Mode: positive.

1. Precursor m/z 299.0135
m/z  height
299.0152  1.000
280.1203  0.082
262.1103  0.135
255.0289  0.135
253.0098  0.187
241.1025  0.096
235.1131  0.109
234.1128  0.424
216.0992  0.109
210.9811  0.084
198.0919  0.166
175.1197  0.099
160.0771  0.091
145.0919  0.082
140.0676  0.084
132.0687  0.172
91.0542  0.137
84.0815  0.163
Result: Small ions: 91.0542 C7H7+, 84.0815 C5H10N+. Elutes at 1.5 min.

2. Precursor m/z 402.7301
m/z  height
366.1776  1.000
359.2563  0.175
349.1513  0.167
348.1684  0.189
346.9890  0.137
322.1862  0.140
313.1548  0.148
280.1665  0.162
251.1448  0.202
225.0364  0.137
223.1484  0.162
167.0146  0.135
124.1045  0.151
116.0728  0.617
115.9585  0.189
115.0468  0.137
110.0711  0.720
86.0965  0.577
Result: Small ions: 110.0711 C5H8N3+, 86.0965 C5H12N+. Elutes at 2.9 min.

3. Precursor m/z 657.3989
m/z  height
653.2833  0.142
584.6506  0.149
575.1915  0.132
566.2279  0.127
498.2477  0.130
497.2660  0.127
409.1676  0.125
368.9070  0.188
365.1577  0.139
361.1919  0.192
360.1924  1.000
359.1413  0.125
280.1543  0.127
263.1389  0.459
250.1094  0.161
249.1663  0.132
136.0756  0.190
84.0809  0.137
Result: Likely formula C34H52N6O7 ([M+H]+, ion C34H53N6O7+). This scan alone may not settle the call. (p = 0.71). Elutes at 2.9 min.
Possible structures for C34H52N6O7 [M+H]+ (probability): CC(C)C(N)C(=O)NC(C(=O)NC(C(=O)N1CCCC1C(=O)N1CCCC1C(=O)NC(Cc1ccccc1)C(=O)O)C(C)C)C(C)C 0.23; other 0.77

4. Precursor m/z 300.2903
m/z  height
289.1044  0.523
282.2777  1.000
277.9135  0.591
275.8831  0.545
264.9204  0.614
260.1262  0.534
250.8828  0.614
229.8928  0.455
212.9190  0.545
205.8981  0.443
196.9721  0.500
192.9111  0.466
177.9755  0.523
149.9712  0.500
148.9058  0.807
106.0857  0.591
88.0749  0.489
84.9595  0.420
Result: Ion formula C18H38NO2+; adduct and structure open. Much of the strong signal is not assigned to this ion. Elutes at 5.1 min.

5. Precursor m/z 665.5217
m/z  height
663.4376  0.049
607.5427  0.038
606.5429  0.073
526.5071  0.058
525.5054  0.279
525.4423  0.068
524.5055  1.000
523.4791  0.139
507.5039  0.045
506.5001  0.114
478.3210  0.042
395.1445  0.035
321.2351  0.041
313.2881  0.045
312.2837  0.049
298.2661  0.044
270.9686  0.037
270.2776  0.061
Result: Likely formula C35H73N2O7P ([M+H]+, ion C35H74N2O7P+). (p = 0.80). Elutes at 6.7 min.

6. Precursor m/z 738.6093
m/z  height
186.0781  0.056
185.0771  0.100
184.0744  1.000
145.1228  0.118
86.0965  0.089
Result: Small ions: 145.1228 C8H17O2+, 86.0965 C5H12N+. Elutes at 6.9 min.

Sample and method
Source given for the study: multiple bacteria species
Mass spectrometer: maXis
Sample: extract: methanol; strain: Bacteroides sp. 2_1_22; method: polar C18 reverse phase, positive ESI, maXis Q-ToF; medium: fecal culture medium with bile salts; material: bacterial culture; time: 72 h anaerobic incubation
Dataset: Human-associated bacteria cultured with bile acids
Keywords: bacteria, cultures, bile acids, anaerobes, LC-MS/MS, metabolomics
